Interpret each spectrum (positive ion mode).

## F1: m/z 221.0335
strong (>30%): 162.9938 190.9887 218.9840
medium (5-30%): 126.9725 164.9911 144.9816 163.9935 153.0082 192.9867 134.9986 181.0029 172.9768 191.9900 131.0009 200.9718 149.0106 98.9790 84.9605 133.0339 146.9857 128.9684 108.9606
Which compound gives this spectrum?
Reads as calcium adduct ion (CaC7H12NO3Na+). Observed at 0.2 min.

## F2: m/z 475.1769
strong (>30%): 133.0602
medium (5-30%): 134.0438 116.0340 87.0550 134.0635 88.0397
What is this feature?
Low-mass fragments fit 116.0340 C4H6NO3+, 88.0397 C3H6NO2+, 87.0550 C3H7N2O+. Observed at 0.3 min.

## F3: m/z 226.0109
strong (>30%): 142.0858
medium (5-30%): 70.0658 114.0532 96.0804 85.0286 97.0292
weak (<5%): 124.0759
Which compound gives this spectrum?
Low-mass fragments fit 85.0286 C4H5O2+. Observed at 0.4 min.

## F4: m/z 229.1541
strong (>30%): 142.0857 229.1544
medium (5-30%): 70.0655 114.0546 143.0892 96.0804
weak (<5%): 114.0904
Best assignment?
[M]+ of C11H21N2O3; best candidate, uncertain: Tmap, CC(C(=O)N1CCCC1C(=O)[O-])[N+](C)(C)C. Observed at 0.4 min.
Assigned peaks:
- 229.1544 precursor
- 142.0857 C7H12NO2+ (loss of C4H9NO)
- 114.0904 C6H12NO+ (loss of C5H9NO2)
- 114.0546 C5H8NO2+ (loss of C6H13NO)
- 96.0804 C6H10N+ (loss of C5H11NO3)
- 70.0655 C4H8N+ (loss of C7H13NO3)
Chance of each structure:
- Tmap, CC(C(=O)N1CCCC1C(=O)[O-])[N+](C)(C)C as [M]+ 68%
- C[N+](C)(C)CCC(=O)N1CCCC1C(=O)O as [M]+ (in silico) 3%
- other 29%

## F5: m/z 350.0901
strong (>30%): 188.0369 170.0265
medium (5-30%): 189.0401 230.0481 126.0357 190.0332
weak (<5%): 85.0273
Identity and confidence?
Ion C13H20NO8S+, likely [M+H]+ of C13H19NO8S; structure open. Observed at 0.5 min.
Assigned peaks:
- 230.0481 C9H12NO4S+ (loss of C4H8O4)
- 190.0332 C6H8NO6+ (loss of C7H12O2S)
- 188.0369 C7H10NO3S+ (loss of C6H10O5)
- 170.0265 C7H8NO2S+ (loss of C6H12O6)
- 85.0273 C4H5O2+

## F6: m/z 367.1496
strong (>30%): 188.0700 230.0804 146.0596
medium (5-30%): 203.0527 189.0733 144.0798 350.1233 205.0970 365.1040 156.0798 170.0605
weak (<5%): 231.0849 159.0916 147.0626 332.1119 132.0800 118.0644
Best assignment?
[M+H]+ of C17H22N2O7; a weak lead is 1-beta-D-Glucopyranosyl-L-tryptophan, NC(Cc1cn(C2OC(CO)C(O)C(O)C2O)c2ccccc12)C(=O)O or something close to it. Observed at 0.6 min.
Assigned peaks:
- 350.1233 C17H20NO7+ (loss of NH3)
- 332.1119 C17H18NO6+ (loss of H2O + NH3)
- 230.0804 C13H12NO3+ (loss of C4H11NO4)
- 205.0970 C11H13N2O2+ (loss of C6H10O5)
- 188.0700 C11H10NO2+ (loss of C6H13NO5)
- 159.0916 C10H11N2+
- 156.0798 C11H10N+
- 146.0596 C9H8NO+
- 144.0798 C10H10N+
- 132.0800 C9H10N+
- 118.0644 C8H8N+
Chance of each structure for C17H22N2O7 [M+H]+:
- Tryptophan 2-C-mannoside, NC(Cc1c(C2OC(CO)C(O)C(O)C2O)[nH]c2ccccc12)C(=O)O 29%
- 1-beta-D-Glucopyranosyl-L-tryptophan, NC(Cc1cn(C2OC(CO)C(O)C(O)C2O)c2ccccc12)C(=O)O 9%
- NC(Cc1c[nH]c2ccccc12)C(=O)OC1C(O)OC(CO)C(O)C1O 4%
- other 58%

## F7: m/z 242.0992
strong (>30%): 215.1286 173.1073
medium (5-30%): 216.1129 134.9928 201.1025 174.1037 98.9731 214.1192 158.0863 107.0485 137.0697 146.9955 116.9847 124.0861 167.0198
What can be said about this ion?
The ion is C9H17NNaO5+. Another ion of the same compound would help confirm this. Much of the strong signal is not assigned to this ion. Observed at 0.7 min.

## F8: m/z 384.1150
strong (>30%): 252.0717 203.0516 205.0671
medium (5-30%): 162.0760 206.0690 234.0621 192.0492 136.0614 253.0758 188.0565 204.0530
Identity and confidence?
[M+H]+ of C14H17N5O8, probably S-N6-succinyladenosine, O=C(O)CC(Nc1ncnc2c1ncn2C1OC(CO)C(O)C1O)C(=O)O. Observed at 0.7 min.
Assigned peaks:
- 252.0717 C9H10N5O4+ (*n1cnc2c(NC(CC(=O)O)C(=O)O)ncnc21)
- 234.0621 C9H8N5O3+ (loss of C5H10O5)
- 192.0492 C6H10NO6+ (loss of C8H8N4O2)
- 188.0565 C8H6N5O+ (loss of C6H12O7)
- 136.0614 C5H6N5+ protonated adenine
Chance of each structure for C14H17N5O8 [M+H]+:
- S-N6-succinyladenosine, O=C(O)CC(Nc1ncnc2c1ncn2C1OC(CO)C(O)C1O)C(=O)O 73%
- other 27%

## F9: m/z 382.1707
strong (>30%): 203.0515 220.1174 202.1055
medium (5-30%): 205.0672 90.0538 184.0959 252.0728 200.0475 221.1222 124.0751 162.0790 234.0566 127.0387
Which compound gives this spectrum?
The ion is C15H28NO10+. Observed at 0.7 min.

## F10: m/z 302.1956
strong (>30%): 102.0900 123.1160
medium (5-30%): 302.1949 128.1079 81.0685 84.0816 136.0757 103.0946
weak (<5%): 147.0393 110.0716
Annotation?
Best ion formula, uncertain: C15H28NO5+. A better scan would help confirm this. Observed at 0.8 min.
Assigned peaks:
- 302.1949 precursor
- 136.0757 C8H10NO+ (loss of C7H18O4)
- 123.1160 C9H15+ (loss of C6H13NO5)
- 102.0900 C5H12NO+
Chance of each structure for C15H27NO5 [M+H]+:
- CC1(C)CC(OC(=O)CCC(=O)O)CC(C)(C)N1CCO 11%
- CCON1C(C)(C)CC(OC(=O)CCC(=O)O)CC1(C)C 3%
- other 86%

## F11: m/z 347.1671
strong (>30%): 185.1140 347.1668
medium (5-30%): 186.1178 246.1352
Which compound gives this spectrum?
Ion C14H28NaO8+, likely [M+Na]+ of C14H28O8; structure open. Observed at 0.9 min.
Assigned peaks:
- 347.1668 precursor
- 185.1140 C8H18NaO3+ (loss of C6H10O5)
Chance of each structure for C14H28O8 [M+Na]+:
- CCCCOCCOCCOC1OC(CO)C(O)C(O)C1O 14%
- other 86%

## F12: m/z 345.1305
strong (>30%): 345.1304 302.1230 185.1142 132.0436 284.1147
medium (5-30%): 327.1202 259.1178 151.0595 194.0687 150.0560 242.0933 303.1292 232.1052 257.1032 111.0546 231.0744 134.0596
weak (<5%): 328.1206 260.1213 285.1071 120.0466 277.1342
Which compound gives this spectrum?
Mass differences fit H2O to 327.1202, HNCO to 302.1230. Candidate ion formulas, none certain: C15H17N6O4+, score 0.54. If right, neutral C15H16N6O4, [M+H]+. Assuming C15H17N6O4+: main product ions: 327.1202 C15H15N6O3+, 302.1230 C14H16N5O3+, 285.1071 C13H13N6O2+, 259.1178 C13H15N4O2+, 257.1032 C13H13N4O2+, 134.0596 C8H8NO+, 132.0436 C8H6NO+, 111.0546 C5H7N2O+. Observed at 1.0 min.

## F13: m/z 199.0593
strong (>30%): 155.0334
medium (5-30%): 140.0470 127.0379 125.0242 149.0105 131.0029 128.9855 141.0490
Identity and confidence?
Candidate ion formulas, none certain: C9H11O5+, score 0.40. Observed at 1.0 min.

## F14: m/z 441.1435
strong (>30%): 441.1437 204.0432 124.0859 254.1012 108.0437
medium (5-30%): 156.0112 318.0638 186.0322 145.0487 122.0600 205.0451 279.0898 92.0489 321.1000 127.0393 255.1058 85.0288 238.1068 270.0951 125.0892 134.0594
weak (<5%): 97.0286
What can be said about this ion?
[M+H]+ of C18H24N4O7S, probably Cc1cc(C)nc(NS(=O)(=O)c2ccc(NC3OC(CO)C(O)C(O)C3O)cc2)n1. Observed at 1.0 min.
Assigned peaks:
- 441.1437 precursor
- 318.0638 C12H16NO7S+ (*S(=O)(=O)c1ccc(NC2OC(CO)C(O)C(O)C2O)cc1)
- 279.0898 C12H15N4O2S+ (*Nc1ccc(S(=O)(=O)Nc2nc(C)cc(C)n2)cc1)
- 254.1012 C12H16NO5+ (*c1ccc(NC2OC(CO)C(O)C(O)C2O)cc1)
- 238.1068 C12H16NO4+
- 156.0112 C6H6NO2S+
- 145.0487 C6H9O4+
- 134.0594 C8H8NO+
- 127.0393 C6H7O3+
- 124.0859 C6H10N3+ (*Nc1nc(C)cc(C)n1)
- 122.0600 C7H8NO+
- 108.0437 C6H6NO+
- 97.0286 C5H5O2+
- 92.0489 C6H6N+
- 85.0288 C4H5O2+
Chance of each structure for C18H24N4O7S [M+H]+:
- Cc1cc(C)nc(NS(=O)(=O)c2ccc(NC3OC(CO)C(O)C(O)C3O)cc2)n1 77%
- other 23%

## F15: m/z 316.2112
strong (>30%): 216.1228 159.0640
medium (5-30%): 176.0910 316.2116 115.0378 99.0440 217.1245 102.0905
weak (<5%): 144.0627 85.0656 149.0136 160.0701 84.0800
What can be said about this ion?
[M+H]+ of C16H29NO5; best candidate, uncertain: COC(=O)CCC(=O)OCCN1C(C)(C)CC(O)CC1(C)C. Observed at 1.5 min.
Assigned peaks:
- 316.2116 precursor
- 216.1228 C10H18NO4+ (loss of C6H12O)
- 176.0910 C7H14NO4+ (loss of C9H16O)
- 159.0640 C7H11O4+ (loss of C9H19NO)
- 115.0378 C5H7O3+
- 102.0905 C5H12NO+
- 99.0440 C5H7O2+
- 84.0800 C5H10N+
Chance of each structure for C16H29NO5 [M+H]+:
- COC(=O)CCC(=O)OCCN1C(C)(C)CC(O)CC1(C)C 64%
- C=C(CC(=O)OC)OOCCN1C(C)(C)CC(O)CC1(C)C 6%
- COC(=O)CCC(=O)OCCN1C(C)(C)CCC(O)C1(C)C 3%
- other 27%

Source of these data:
Source given for the study: food metagenome
Mass spectrometer: maXis
Material: food and beverage
Extract: ethanol
Method: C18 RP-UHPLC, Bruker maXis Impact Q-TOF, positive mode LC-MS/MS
Project: Global Foodomics dataset 3500
Keywords: food
MassIVE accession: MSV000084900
